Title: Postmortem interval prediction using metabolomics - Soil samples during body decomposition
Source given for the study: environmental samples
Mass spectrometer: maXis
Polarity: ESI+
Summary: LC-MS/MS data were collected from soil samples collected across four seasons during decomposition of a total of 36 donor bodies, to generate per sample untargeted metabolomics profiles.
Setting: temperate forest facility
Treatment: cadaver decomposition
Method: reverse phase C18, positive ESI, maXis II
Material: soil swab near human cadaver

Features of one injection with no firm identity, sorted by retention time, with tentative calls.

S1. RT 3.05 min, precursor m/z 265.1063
145.064	7	C10H9O+
173.058	36	C11H9O2+ (loss of C3H8O3)
190.063	20
205.086	100	C12H13O3+ (loss of C2H4O2)
206.090	11
217.083	32
223.094	8	C12H15O4+ (loss of C2H2O)
235.092	13
249.116	8
263.125	9
Result: Tentative composition C14H17O5+. Possibly formed in the source. Estimated probability 0.83.

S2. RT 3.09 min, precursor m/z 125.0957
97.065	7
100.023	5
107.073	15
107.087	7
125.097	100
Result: Composition C8H13O+; not identified further. Possibly formed in the source.

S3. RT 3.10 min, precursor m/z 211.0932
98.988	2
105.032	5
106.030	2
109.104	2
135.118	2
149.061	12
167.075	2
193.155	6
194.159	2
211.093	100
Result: Tentative composition C9H16NaO4+.

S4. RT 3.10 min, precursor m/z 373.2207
109.103	4
119.087	3
135.121	5
175.146	13
193.158	12	C13H21O+
194.161	6
209.146	3
211.112	4
211.169	100	C13H23O2+
212.172	11
Result: Likely formula C19H32O7 ([M+H]+, ion C19H33O7+). A better scan would help confirm this. Estimated probability 0.86.
Chance of each structure for C19H32O7 [M+H]+: Megastigm-5-en-4-one 9-glucoside, CC1=C(CCC(C)OC2OC(CO)C(O)C(O)C2O)C(C)(C)CCC1=O: 0.17; CC1=CC(=O)CC(C)(C)C1CCC(C)OC1OC(CO)C(O)C(O)C1O: 0.03; something else: 0.80

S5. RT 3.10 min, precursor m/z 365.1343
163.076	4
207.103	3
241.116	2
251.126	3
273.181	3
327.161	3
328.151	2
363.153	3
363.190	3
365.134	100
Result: Composition C20H22NaO5+; not identified further. This ion alone may not settle the call.

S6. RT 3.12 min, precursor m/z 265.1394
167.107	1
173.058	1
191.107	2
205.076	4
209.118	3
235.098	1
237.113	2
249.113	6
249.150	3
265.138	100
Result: Tentative composition C13H22NaO4+. The call may need more than this one scan.

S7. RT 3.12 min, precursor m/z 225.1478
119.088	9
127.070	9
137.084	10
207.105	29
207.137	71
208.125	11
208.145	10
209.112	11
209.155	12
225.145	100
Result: Neutral losses: H2O to 207.137. Formula: undetermined. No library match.

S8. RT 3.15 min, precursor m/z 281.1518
107.048	89	C7H7O+
108.053	8
133.059	26
145.067	7
147.080	26	C10H11O+
161.095	10	C11H13O+
187.109	67
188.116	14
268.096	7
281.151	100	precursor
Result: Tentative composition C19H21O2+. Estimated probability 0.70.
Chance of each structure: 4-[7-(4-hydroxyphenyl)hepta-1,6-dienyl]phenol, Oc1ccc(C=CCCCC=Cc2ccc(O)cc2)cc1 as [M+H]+: 0.19; 1,7-bis(4-hydroxyphenyl)-(6E)-6-hepten-3-ol, Oc1ccc(C=CCCC(O)CCc2ccc(O)cc2)cc1 as [M+H-H2O]+: 0.11; something else: 0.70

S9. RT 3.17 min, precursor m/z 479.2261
107.050	96	C7H7O+
108.054	9
133.067	17
187.111	46	C13H15O+
281.153	100	C19H21O2+
282.149	17
299.158	31
305.151	12
317.178	28	C19H25O4+
324.163	10
Result: [M+H]+ of C25H34O9; a weak lead is OCC1OC(OC(CCc2ccc(O)cc2)CC(O)CCc2ccc(O)cc2)C(O)C(O)C1O or something close to it. Estimated probability 0.51.
Chance of each structure for C25H34O9 [M+H]+: OCC1OC(OC(CCc2ccc(O)cc2)CC(O)CCc2ccc(O)cc2)C(O)C(O)C1O: 0.32; OCC1OC(OC(CCc2ccc(O)cc2)C(O)CCCc2ccc(O)cc2)C(O)C(O)C1O: 0.04; something else: 0.64

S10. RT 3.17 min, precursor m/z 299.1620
107.048	100	C7H7O+
108.050	13
150.104	8
187.111	18	C13H15O+
191.076	8
201.087	9
257.241	12
281.142	9
297.149	13
299.159	15
Result: Tentative composition C19H23O3+. Estimated probability 0.60.

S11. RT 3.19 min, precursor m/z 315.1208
105.073	5
107.049	74	C7H7O+ (piece *C(=O)c1ccccc1)
108.050	4
133.064	37	C9H9O+
149.058	100	C9H9O2+ (piece *CCOC(=O)c1ccccc1)
150.065	12
177.089	13	C11H13O2+
187.111	4	C13H15O+
191.108	16	C12H15O2+
297.143	10
Result: Likely Diethylene glycol dibenzoate, O=C(OCCOCCOC(=O)c1ccccc1)c1ccccc1 (C18H18O5, [M+H]+). Likely class: Benzene and substituted derivatives. Estimated probability 0.85.
Chance of each structure for C18H18O5 [M+H]+: Diethylene glycol dibenzoate, O=C(OCCOCCOC(=O)c1ccccc1)c1ccccc1: 0.85; something else: 0.15

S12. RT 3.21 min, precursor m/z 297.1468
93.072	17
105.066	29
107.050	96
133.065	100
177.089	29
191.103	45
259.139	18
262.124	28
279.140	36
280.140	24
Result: Tentative composition C19H21O3+. Much of the strong signal is not assigned to this ion.

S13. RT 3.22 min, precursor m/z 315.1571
105.032	9	C7H5O+
107.049	62	C7H7O+
108.046	3
133.064	38	C9H9O+
149.008	3
149.059	100	C9H9O2+
150.062	8
177.091	4	C11H13O2+
191.103	12
297.147	13	C19H21O3+ (loss of H2O)
Result: Likely Platyphyllonol, O=C(CCc1ccc(O)cc1)CC(O)CCc1ccc(O)cc1 or a close isomer (C19H22O4, [M+H]+). Estimated probability 0.82.
Chance of each structure for C19H22O4 [M+H]+: Platyphyllonol, O=C(CCc1ccc(O)cc1)CC(O)CCc1ccc(O)cc1: 0.21; something else: 0.79

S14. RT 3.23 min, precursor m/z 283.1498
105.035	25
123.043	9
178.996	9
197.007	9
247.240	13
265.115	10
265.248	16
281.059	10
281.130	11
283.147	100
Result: Formula: undetermined. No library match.

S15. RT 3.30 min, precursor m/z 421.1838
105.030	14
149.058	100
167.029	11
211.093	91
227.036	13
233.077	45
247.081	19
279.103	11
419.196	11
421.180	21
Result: Composition C22H29O8+; not identified further. This ion alone may not settle the call. Much of the strong signal is not assigned to this ion.

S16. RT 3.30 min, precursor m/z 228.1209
105.036	14
111.036	8
149.059	100	C9H9O2+ (piece *CCOC(=O)c1ccccc1)
151.112	11	C10H15O+ (loss of CH3NO3)
187.082	8
191.103	11
197.007	13
209.115	19
209.150	21
211.098	94	C11H15O4+ (loss of NH3)
Result: Likely 2-(2-Hydroxyethoxy)ethyl benzoate, O=C(OCCOCCO)c1ccccc1 (C11H14O4, [M+NH4]+). A better scan would help confirm this. Estimated probability 0.70.
Chance of each structure for C11H14O4 [M+NH4]+: 2-(2-Hydroxyethoxy)ethyl benzoate, O=C(OCCOCCO)c1ccccc1: 0.70; something else: 0.30

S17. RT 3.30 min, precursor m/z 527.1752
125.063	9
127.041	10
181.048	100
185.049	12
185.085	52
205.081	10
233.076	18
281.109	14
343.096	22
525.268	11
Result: Tentative composition C24H31O13+. A better scan would help confirm this. Much of the strong signal is not assigned to this ion.

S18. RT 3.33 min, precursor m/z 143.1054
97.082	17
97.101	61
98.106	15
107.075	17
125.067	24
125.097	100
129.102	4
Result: Neutral losses: CH2O2 to 97.101. Formula candidates: C8H15O2+ (score 0.87, explains 48%). The first would be C8H14O2 as [M+H]+. Under C8H15O2+: main product ions: 125.097 C8H13O+, 97.101 C7H13+. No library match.

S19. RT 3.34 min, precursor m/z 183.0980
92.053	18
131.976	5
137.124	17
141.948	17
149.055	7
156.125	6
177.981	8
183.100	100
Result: Composition C6H11N6O+; not identified further. A better scan would help confirm this.

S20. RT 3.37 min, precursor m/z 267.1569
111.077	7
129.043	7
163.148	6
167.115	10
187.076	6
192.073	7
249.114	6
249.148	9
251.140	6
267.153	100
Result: Neutral losses: H2O to 249.148. Formula: undetermined. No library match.

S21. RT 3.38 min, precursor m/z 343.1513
105.031	19
155.069	4	C8H11O3+
161.056	5
163.076	100	C10H11O2+
164.078	15
191.052	5
203.135	4
211.134	4	C12H19O3+
263.086	5
326.222	4
Result: [M+H]+ of C20H22O5; best candidate, uncertain: Di(propylene glycol) dibenzoate, CC(COCC(C)OC(=O)c1ccccc1)OC(=O)c1ccccc1. Estimated probability 0.51.
Chance of each structure for C20H22O5 [M+H]+: Di(propylene glycol) dibenzoate, CC(COCC(C)OC(=O)c1ccccc1)OC(=O)c1ccccc1: 0.51; 2-(2-benzoyloxypropoxy)propyl benzoate, CC(COC(=O)c1ccccc1)OCC(C)OC(=O)c1ccccc1: 0.07; something else: 0.42

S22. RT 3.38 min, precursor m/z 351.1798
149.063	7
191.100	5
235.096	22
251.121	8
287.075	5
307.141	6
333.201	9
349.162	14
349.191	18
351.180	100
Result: Formula: undetermined. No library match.

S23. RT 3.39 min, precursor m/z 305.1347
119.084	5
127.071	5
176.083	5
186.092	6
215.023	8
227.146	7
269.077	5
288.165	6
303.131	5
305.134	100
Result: Formula: undetermined. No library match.

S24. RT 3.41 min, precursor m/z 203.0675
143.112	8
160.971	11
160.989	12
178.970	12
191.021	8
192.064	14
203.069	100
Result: Composition C10H12NaO3+; not identified further. This ion alone may not settle the call.

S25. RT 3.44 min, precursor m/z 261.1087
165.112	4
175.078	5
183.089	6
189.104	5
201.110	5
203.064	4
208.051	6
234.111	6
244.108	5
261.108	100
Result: Tentative composition C13H18NaO4+. This ion alone may not settle the call.

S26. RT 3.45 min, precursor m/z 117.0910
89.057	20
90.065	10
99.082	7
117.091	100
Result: Composition C6H13O2+; not identified further. A better scan would help confirm this.

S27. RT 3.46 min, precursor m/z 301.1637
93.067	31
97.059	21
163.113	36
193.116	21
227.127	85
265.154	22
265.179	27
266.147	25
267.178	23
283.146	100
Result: Neutral losses: H2S to 267.178. Formula: undetermined. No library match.

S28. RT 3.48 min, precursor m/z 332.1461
105.035	25	C7H5O+
149.061	100	C9H9O2+
163.071	15
165.165	13
182.031	14
242.091	13
285.094	24
287.091	15	C16H15O5+ (loss of C2H7N)
302.114	17
313.111	25
Result: Tentative composition C18H22NO5+. A better scan would help confirm this. Estimated probability 0.81.

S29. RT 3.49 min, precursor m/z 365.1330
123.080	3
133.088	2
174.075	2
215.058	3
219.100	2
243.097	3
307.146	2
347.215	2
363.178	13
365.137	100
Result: Tentative composition C20H22NaO5+. This ion alone may not settle the call.

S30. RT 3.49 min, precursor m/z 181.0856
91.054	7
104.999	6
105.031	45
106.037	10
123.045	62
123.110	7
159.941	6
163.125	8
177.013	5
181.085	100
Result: Likely formula C10H12O3 ([M+H]+, ion C10H13O3+).
